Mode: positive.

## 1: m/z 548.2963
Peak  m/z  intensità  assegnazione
1  461.263  1.000  C21H43NaO7P+
2  548.295  0.855  C24H48NNaO9P+ (precursor)
3  363.289  0.705  C23H39O3+
4  88.039  0.594  C3H6NO2+
5  207.998  0.552  C3H8NNaO6P+
6  341.305  0.458  C21H41O3+
7  81.070  0.415  C6H9+
8  443.253  0.404  C21H41NaO6P+
9  98.984  0.385
10  67.054  0.372  C5H7+
11  57.070  0.358  C4H9+
12  95.085  0.327  C7H11+
13  120.966  0.316
14  106.050  0.273  C3H8NO3+
15  93.070  0.251  C7H9+
16  104.107  0.250  C5H14NO+
17  71.086  0.222  C5H11+
18  79.054  0.199  C6H7+
19  55.055  0.187  C4H7+
20  69.070  0.178  C5H9+
21  91.054  0.167  C7H7+
22  195.003  0.167  C3H9NaO6P+
23  109.101  0.159  C8H13+
24  86.096  0.153  C5H12N+
25  114.066  0.139
26  184.073  0.134
27  107.085  0.132  C8H11+
28  57.034  0.122  C3H5O+
Likely the lipid LPS 18:0 (C24H48NO9P, [M+Na]+). Retention time: 3.4 min.

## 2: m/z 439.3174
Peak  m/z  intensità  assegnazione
1  113.000  1.000  CH6O4P+
2  75.044  0.221  C3H7O2+
3  57.070  0.172  C4H9+
4  71.086  0.127  C5H11+
5  85.101  0.067  C6H13+
6  57.034  0.065  C3H5O+
7  439.312  0.047
[M+H]+ of C22H47O6P; a weak lead is mLPA(O-18:0), CCCCCCCCCCCCCCCCCCOCC(O)COP(=O)(O)OC or something close to it. Class: Glycerophospholipids. Retention time: 3.4 min.
Structure candidates for C22H47O6P [M+H]+, most likely first: mLPA(O-18:0), CCCCCCCCCCCCCCCCCCOCC(O)COP(=O)(O)OC: 0.70; not listed: 0.30

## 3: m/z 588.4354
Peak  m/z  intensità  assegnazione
1  104.107  1.000  C5H14NO+
2  529.363  0.437  C27H55NaO6P+
3  86.096  0.311  C5H12N+
4  588.436  0.277  C30H64NNaO6P+ (precursor)
5  146.981  0.073  C2H5NaO4P+
6  60.081  0.061  C3H10N+
7  71.073  0.051
Likely the lipid LPC O-22:0 (C30H64NO6P, [M+Na]+). Retention time: 3.4 min.

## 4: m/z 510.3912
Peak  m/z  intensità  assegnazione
1  104.107  1.000  C5H14NO+
2  86.096  0.288  C5H12N+
3  510.393  0.263  C26H57NO6P+ (precursor)
4  184.073  0.187  C5H15NO4P+
5  125.000  0.167  C2H6O4P+
6  60.081  0.125  C3H10N+
7  98.984  0.046  H4O4P+
Likely formula C26H56NO6P ([M+H]+, ion C26H57NO6P+). Class: Glycerophospholipids. Retention time: 3.4 min.

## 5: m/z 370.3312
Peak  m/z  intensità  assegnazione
1  72.081  1.000  C4H10N+
2  132.102  0.503  C6H14NO2+
3  55.055  0.092  C4H7+
4  95.086  0.061  C7H11+
5  57.070  0.061  C4H9+
6  81.070  0.058  C6H9+
7  104.070  0.054  C4H10NO2+
8  67.054  0.047  C5H7+
[M+H]+ of C22H43NO3; a weak lead is 2-(heptadecanoylamino)pentanoic acid, CCCCCCCCCCCCCCCCC(=O)NC(CCC)C(=O)O or something close to it. Retention time: 3.5 min.
Structure candidates for C22H43NO3 [M+H]+, most likely first: 2-(heptadecanoylamino)pentanoic acid, CCCCCCCCCCCCCCCCC(=O)NC(CCC)C(=O)O: 0.11; not listed: 0.89

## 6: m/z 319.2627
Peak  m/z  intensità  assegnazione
1  319.263  1.000  C21H35O2+ (precursor)
2  93.070  0.457  C7H9+
3  81.070  0.396  C6H9+
4  121.101  0.395  C9H13+
5  67.054  0.353  C5H7+
6  95.085  0.312  C7H11+
7  79.054  0.285  C6H7+
8  107.085  0.263  C8H11+
9  119.086  0.250  C9H11+
10  105.070  0.234  C8H9+
11  91.054  0.226  C7H7+
12  133.101  0.216  C10H13+
13  287.237  0.215  C20H31O+
14  147.117  0.167  C11H15+
15  135.117  0.160  C10H15+
16  269.226  0.145  C20H29+
17  69.070  0.136  C5H9+
18  245.226  0.126  C18H29+
19  131.085  0.123  C10H11+
20  55.055  0.118  C4H7+
21  109.101  0.113  C8H13+
22  161.132  0.111  C12H17+
23  235.169  0.093  C15H23O2+
24  171.117  0.085  C13H15+
25  203.179  0.082  C15H23+
26  175.148  0.081  C13H19+
27  149.096  0.072  C10H13O+
28  83.086  0.070  C6H11+
A weak lead: FA 20:3;O methyl ester, C21H36O3, [M+H-H2O]+. Retention time: 3.5 min.

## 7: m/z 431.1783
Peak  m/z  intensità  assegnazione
1  431.179  1.000  C26H27N2O2S+ (precursor)
2  415.147  0.347  C25H23N2O2S+
3  146.980  0.067
4  123.964  0.053
5  416.156  0.050  C25H24N2O2S+•
6  401.131  0.040  C24H21N2O2S+
7  64.927  0.020
8  191.008  0.018
9  105.954  0.018
Tentatively CC(C)(C)c1ccc2oc(-c3ccc(-c4nc5cc(C(C)(C)C)ccc5o4)s3)nc2c1 (C26H26N2O2S, [M+H]+). This scan alone may not settle the call. Retention time: 3.5 min.
Structure candidates for C26H26N2O2S [M+H]+, most likely first: CC(C)(C)c1ccc2oc(-c3ccc(-c4nc5cc(C(C)(C)C)ccc5o4)s3)nc2c1: 0.54; CC1(C)CCN2CCC(C)(C)c3c2c1cc1cc(-c2nc4ccccc4s2)c(=O)oc31: 0.04; not listed: 0.42

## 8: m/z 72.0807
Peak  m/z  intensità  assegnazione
1  72.081  1.000  C4H10N+ (precursor)
2  55.055  0.604  C4H7+
3  57.058  0.173
4  56.050  0.034  C3H6N+
Composition C4H10N+; not identified further. Retention time: 3.6 min.

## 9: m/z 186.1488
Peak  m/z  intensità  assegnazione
1  140.143  1.000  C9H18N+
2  186.149  0.617  C10H20NO2+ (precursor)
3  84.044  0.386  C4H6NO+
4  126.055  0.350
5  162.993  0.310
6  72.081  0.271  C4H10N+
7  144.065  0.255
8  84.081  0.237  C5H10N+
9  121.966  0.236
10  70.065  0.211  C4H8N+
11  62.929  0.209
12  144.982  0.188
13  140.071  0.179
14  169.061  0.164
15  138.055  0.162
16  98.060  0.150  C5H8NO+
17  86.096  0.140  C5H12N+
18  57.070  0.135  C4H9+
19  96.044  0.132  C5H6NO+
20  56.050  0.122  C3H6N+
21  140.107  0.116  C8H14NO+
22  103.955  0.113
23  99.055  0.110
24  110.071  0.104
25  69.070  0.095  C5H9+
26  55.054  0.090  C4H7+
27  112.075  0.074  C6H10NO+
28  97.028  0.073  C5H5O2+
Likely formula C10H19NO2 ([M+H]+, ion C10H20NO2+). Retention time: 3.6 min.
Structure candidates for C10H19NO2 [M+H]+, most likely first: 3-methyl-2-(pent-4-enylamino)butanoic acid, C=CCCCNC(C(=O)O)C(C)C: 0.06; 2-(cyclopentylamino)-3-methylbutanoic acid, CC(C)C(NC1CCCC1)C(=O)O: 0.05; 3-methyl-2-(3-methylbut-2-enylamino)butanoic acid, CC(C)=CCNC(C(=O)O)C(C)C: 0.04; not listed: 0.85

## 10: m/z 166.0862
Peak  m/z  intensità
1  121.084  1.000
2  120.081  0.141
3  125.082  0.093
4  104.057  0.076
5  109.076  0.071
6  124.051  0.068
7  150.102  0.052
Composition C9H12NO2+; not identified further. Much of the strong signal is not assigned to this ion. Retention time: 3.6 min.

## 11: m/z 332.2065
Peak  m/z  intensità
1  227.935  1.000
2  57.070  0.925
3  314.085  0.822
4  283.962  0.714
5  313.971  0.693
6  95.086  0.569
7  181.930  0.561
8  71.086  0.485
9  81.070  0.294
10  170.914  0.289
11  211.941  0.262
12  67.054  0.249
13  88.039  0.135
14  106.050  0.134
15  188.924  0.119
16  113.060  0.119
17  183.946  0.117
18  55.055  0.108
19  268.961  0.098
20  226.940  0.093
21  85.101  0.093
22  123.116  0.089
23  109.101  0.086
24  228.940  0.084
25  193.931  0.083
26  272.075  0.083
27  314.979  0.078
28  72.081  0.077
Ion formula probably C16H30NO6+. This scan alone may not settle the call. Much of the strong signal is not assigned to this ion. Retention time: 3.6 min.

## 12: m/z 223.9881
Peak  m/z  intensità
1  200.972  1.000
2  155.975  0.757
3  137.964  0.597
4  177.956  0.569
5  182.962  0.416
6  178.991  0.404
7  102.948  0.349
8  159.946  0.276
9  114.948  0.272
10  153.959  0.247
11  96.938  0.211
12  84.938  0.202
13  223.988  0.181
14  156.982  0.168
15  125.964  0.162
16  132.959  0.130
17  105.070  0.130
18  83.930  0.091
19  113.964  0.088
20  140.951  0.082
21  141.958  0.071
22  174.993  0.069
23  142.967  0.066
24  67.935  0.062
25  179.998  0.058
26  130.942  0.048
Reads as inorganic or metal-containing ion. This scan alone may not settle the call. Retention time: 3.6 min.

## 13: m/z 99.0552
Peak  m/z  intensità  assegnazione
1  99.055  1.000  C4H7N2O+ (precursor)
2  82.065  0.186
3  56.050  0.155  C3H6N+
4  58.029  0.148  C2H4NO+
5  81.045  0.097  C4H5N2+
6  57.045  0.045  C2H5N2+
7  71.060  0.045  C3H7N2+
8  58.065  0.039
9  72.044  0.037  C3H6NO+
10  82.029  0.019  C4H4NO+
11  54.034  0.014  C3H4N+
12  55.054  0.012
Composition C4H7N2O+; not identified further. Retention time: 3.6 min.

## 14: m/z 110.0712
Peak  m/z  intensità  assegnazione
1  110.071  1.000  C5H8N3+ (precursor)
2  87.004  0.197
3  69.045  0.150  C3H5N2+
4  77.999  0.105
5  68.050  0.088  C4H6N+
6  83.060  0.037  C4H7N2+
7  93.045  0.033  C5H5N2+
8  72.937  0.018
9  82.065  0.014
10  96.009  0.012
11  90.948  0.011
Composition C5H8N3+; not identified further. Retention time: 3.7 min.

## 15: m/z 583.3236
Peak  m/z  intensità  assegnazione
1  155.010  1.000  C3H8O5P+
2  98.984  0.888  H4O4P+
3  341.305  0.727  C21H41O3+
4  57.070  0.290  C4H9+
5  95.086  0.201  C7H11+
6  71.086  0.180  C5H11+
7  81.070  0.177  C6H9+
8  67.054  0.128  C5H7+
9  317.064  0.128
10  85.101  0.108  C6H13+
11  83.085  0.087  C6H11+
12  69.070  0.086  C5H9+
13  109.101  0.085  C8H13+
14  421.268  0.079
15  55.054  0.071  C4H7+
16  57.034  0.070  C3H5O+
17  81.033  0.068  C5H5O+
18  97.101  0.067  C7H13+
19  429.318  0.060
Likely the lipid LPI 18:0 (C27H53O12P, [M+H-H2O]+). Retention time: 3.7 min.

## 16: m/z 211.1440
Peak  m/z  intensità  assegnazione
1  211.144  1.000  C11H19N2O2+ (precursor)
2  70.065  0.638  C4H8N+
3  193.973  0.561
4  86.096  0.486  C5H12N+
5  98.060  0.232  C5H8NO+
6  183.113  0.138  C9H15N2O2+
7  84.044  0.135  C4H6NO+
8  124.087  0.128
9  72.081  0.127  C4H10N+
10  81.070  0.108  C6H9+
11  84.081  0.103  C5H10N+
12  55.054  0.097  C4H7+
13  170.096  0.093
14  95.086  0.090  C7H11+
15  69.070  0.055  C5H9+
16  138.128  0.055  C9H16N+
17  165.101  0.054  C9H13N2O+
18  56.050  0.053  C3H6N+
19  183.149  0.051  C10H19N2O+
20  165.114  0.050
21  137.046  0.048
22  105.070  0.048  C8H9+
23  67.054  0.047  C5H7+
24  110.071  0.046
25  114.091  0.046  C6H12NO+
26  122.071  0.042
27  68.050  0.042  C4H6N+
28  119.085  0.039  C9H11+
[M+H]+ of C11H18N2O2; probably Cyclo(proline-leucine), CC(C)CC1NC(=O)C2CCCN2C1=O or a near isomer. Retention time: 3.7 min.
Structure candidates for C11H18N2O2 [M+H]+, most likely first: Cyclo(proline-leucine), CC(C)CC1NC(=O)C2CCCN2C1=O: 0.34; not listed: 0.66

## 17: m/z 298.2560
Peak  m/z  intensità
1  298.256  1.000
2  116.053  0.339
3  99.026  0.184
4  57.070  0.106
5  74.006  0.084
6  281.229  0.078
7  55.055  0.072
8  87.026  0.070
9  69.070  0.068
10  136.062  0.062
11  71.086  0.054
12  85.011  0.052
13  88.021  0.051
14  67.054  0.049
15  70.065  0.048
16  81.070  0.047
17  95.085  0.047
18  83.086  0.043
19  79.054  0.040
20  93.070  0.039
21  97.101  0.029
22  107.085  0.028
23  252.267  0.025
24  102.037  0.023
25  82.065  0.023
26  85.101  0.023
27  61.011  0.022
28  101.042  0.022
Precursor loses NH3 to 281.229. Formula candidates: C18H36NS+, score 0.87. Top candidate: [M+H]+ of C18H35NS. If C18H36NS+: main product ions: 281.229 C18H33S+, 116.053 C5H10NS+, 107.085 C8H11+, 102.037 C4H8NS+, 101.042 C5H9S+, 99.026 C5H7S+, 97.101 C7H13+, 95.085 C7H11+, 93.070 C7H9+, 88.021 C3H6NS+, 87.026 C4H7S+, 85.101 C6H13+, 85.011 C4H5S+, 83.086 C6H11+, 82.065 C5H8N+, 81.070 C6H9+, 79.054 C6H7+, 74.006 C2H4NS+, 71.086 C5H11+, 70.065 C4H8N+, 69.070 C5H9+, 67.054 C5H7+, 61.011 C2H5S+, 57.070 C4H9+, 55.055 C4H7+. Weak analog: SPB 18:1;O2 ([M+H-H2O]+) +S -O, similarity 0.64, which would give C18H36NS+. Retention time: 3.7 min.

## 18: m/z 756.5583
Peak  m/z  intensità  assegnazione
1  756.558  1.000  C40H79NNaO10+ (precursor)
2  59.049  0.543  C3H7O+
3  146.982  0.170
4  502.336  0.167
5  57.034  0.158  C3H5O+
6  86.096  0.139  C5H12N+
7  57.070  0.104  C4H9+
8  71.086  0.074  C5H11+
9  117.091  0.068  C6H13O2+
10  573.483  0.040
11  184.073  0.039
12  55.055  0.035  C4H7+
13  126.055  0.033  C6H8NO2+
14  81.070  0.028  C6H9+
15  87.044  0.027  C4H7O2+
16  69.070  0.024  C5H9+
17  85.101  0.023  C6H13+
18  563.384  0.022
A weak lead: HexCer 34:0;O4, C40H79NO10, [M+Na]+. This ion alone may not settle the call. Retention time: 3.7 min.

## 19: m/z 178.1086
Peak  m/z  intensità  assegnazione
1  132.081  1.000
2  136.087  0.897  C7H10N3+
3  178.109  0.811  C8H12N5+ (precursor)
4  137.082  0.779  C6H9N4+
5  110.071  0.630  C5H8N3+
6  91.054  0.482
7  119.049  0.443
8  95.060  0.423  C5H7N2+
9  88.021  0.359
10  137.046  0.262
11  96.056  0.245  C4H6N3+
12  161.082  0.241  C8H9N4+
13  68.050  0.224  C4H6N+
14  105.070  0.202
15  58.065  0.193  C3H8N+
16  109.076  0.190  C6H9N2+
17  135.066  0.181  C6H7N4+
18  120.081  0.172
19  150.066  0.163
20  130.065  0.161
21  151.097  0.122  C7H11N4+
22  112.087  0.118  C5H10N3+
23  70.065  0.116  C4H8N+
24  111.091  0.109  C6H11N2+
25  120.055  0.104  C6H6N3+
26  69.045  0.104  C3H5N2+
27  54.034  0.101  C3H4N+
28  83.060  0.100  C4H7N2+
Composition C8H12N5+; not identified further. Retention time: 3.7 min.

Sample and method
Source: Mus musculus
Mass spectrometer: Q Exactive
Sample: material: small intestine tissue; method: C8 reverse phase, positive mode, Q Exactive ddMS2; time: 12 days post infection; treatment: Trypanosoma cruzi infection; health: Chagas disease; distance from anus: 25 cm; setting: jejunum
Data set: Mice GIMap Small-Intestine Positive
Accession: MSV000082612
